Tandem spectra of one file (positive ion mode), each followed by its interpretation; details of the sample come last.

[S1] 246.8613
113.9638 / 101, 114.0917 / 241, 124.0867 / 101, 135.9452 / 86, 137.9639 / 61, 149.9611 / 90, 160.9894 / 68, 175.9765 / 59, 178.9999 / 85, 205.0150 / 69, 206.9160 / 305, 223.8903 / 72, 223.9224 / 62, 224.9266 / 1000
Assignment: Reads as inorganic or metal-containing ion. Retention time: 14.4 min.

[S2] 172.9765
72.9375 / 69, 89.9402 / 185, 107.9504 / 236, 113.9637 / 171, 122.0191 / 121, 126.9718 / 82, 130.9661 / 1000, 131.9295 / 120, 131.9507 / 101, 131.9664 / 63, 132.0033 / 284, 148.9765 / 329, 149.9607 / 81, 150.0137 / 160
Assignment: Reads as inorganic or metal-containing ion. Retention time: 14.4 min.

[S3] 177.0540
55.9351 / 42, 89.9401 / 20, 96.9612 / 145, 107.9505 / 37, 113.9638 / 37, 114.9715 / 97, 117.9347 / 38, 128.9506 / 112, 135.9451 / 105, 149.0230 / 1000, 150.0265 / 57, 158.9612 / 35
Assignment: Tentatively Monoethyl phthalate, CCOC(=O)c1ccccc1C(=O)O (C10H10O4, [M+H-H2O]+). Retention time: 14.4 min.
Chance of each structure for C10H10O4 [M+H-H2O]+: Monoethyl phthalate, CCOC(=O)c1ccccc1C(=O)O 0.52; something else 0.48
Peaks: 149.0230: C8H5O3+

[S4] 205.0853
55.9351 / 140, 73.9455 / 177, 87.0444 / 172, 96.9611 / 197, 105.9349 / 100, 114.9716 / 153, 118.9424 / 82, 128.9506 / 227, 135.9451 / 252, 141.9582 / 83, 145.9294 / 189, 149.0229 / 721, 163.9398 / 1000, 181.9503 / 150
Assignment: Best ion formula, uncertain: C12H13O3+. Much of the strong signal is not assigned to this ion. Retention time: 14.4 min.

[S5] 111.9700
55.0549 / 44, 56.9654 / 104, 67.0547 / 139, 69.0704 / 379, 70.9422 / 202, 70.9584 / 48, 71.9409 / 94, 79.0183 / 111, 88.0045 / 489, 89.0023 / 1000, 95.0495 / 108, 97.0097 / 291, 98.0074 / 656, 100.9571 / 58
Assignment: Unassigned. Retention time: 14.4 min.

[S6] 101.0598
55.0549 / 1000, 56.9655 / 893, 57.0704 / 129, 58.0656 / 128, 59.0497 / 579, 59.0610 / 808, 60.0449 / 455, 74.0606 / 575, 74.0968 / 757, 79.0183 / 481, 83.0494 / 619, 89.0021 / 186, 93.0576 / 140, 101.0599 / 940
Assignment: Likely formula C5H8O2 ([M+H]+, ion C5H9O2+). Much of the strong signal is not assigned to this ion. Retention time: 14.4 min.

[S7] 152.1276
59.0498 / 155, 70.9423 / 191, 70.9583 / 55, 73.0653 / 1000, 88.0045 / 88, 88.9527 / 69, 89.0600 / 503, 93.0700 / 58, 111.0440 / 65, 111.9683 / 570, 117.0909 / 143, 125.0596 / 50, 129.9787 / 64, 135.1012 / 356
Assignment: [M+NH4]+ of C6H14O3; a weak lead is 2-(2-Ethoxyethoxy)ethanol, CCOCCOCCO or something close to it. Retention time: 14.5 min.
Chance of each structure for C6H14O3 [M+NH4]+: 2-(2-Ethoxyethoxy)ethanol, CCOCCOCCO 0.38; something else 0.62
Peaks: 59.0498: C3H7O+; 73.0653: C4H9O+; 89.0600: C4H9O2+; 117.0909: C6H13O2+; 135.1012: C6H15O3+

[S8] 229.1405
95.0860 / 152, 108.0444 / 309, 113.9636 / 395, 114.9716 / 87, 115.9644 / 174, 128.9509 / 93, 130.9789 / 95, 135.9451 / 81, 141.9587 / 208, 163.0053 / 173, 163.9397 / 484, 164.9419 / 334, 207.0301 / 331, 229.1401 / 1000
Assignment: The ion is C10H22NaO4+. Another ion of the same compound would help confirm this. Much of the strong signal is not assigned to this ion. Retention time: 14.5 min.

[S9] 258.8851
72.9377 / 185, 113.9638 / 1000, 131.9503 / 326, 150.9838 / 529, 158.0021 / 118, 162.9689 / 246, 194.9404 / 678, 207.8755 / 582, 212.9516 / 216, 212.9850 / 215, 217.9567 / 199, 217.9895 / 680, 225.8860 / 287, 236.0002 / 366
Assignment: Reads as inorganic or metal-containing ion. Retention time: 14.5 min.

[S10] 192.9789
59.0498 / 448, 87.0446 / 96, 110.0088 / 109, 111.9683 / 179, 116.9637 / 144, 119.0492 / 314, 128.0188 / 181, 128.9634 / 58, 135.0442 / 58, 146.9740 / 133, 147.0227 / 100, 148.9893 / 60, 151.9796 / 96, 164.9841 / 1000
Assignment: Neutral losses: CO to 164.9841, CH2O2 to 146.9740. Retention time: 14.5 min.

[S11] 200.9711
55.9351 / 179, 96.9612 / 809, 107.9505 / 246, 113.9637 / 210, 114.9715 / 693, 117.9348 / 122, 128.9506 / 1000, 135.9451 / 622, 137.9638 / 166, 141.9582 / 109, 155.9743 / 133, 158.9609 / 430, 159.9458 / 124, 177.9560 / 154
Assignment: Reads as inorganic or metal-containing ion. Retention time: 14.5 min.

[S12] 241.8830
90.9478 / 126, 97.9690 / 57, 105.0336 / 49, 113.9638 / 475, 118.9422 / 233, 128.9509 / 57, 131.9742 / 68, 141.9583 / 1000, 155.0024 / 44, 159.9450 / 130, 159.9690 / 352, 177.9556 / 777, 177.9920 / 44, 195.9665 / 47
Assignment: Reads as inorganic or metal-containing ion. Retention time: 14.5 min.

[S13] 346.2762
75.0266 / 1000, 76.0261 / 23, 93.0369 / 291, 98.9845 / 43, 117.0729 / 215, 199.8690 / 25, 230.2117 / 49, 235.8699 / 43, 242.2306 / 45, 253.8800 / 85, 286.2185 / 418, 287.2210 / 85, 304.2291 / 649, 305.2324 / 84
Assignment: Neutral losses: C3H6 to 304.2291. Formula candidates: C19H40NO2S+ 0.22. Retention time: 14.5 min.

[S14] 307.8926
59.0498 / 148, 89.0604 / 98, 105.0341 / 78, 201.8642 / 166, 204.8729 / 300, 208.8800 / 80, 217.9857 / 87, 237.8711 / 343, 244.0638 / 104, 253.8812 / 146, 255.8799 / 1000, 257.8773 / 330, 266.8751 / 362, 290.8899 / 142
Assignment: Reads as inorganic or metal-containing ion. Retention time: 14.5 min.

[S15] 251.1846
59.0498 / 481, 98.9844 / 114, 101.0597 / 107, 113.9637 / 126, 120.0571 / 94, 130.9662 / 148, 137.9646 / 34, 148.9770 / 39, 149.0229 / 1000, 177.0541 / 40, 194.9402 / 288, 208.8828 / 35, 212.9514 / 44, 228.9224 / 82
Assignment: Best ion formula, uncertain: C12H27O5+. This spectrum alone may not be enough to confirm it. Much of the strong signal is not assigned to this ion. Retention time: 14.5 min.

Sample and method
Listed for the study as a whole: Bacteria, Fungi
Acquired on: Q Exactive Plus
Preparation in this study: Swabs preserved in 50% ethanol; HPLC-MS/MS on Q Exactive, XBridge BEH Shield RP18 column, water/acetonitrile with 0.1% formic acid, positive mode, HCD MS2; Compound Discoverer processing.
Material: building material coupon swab
Setting: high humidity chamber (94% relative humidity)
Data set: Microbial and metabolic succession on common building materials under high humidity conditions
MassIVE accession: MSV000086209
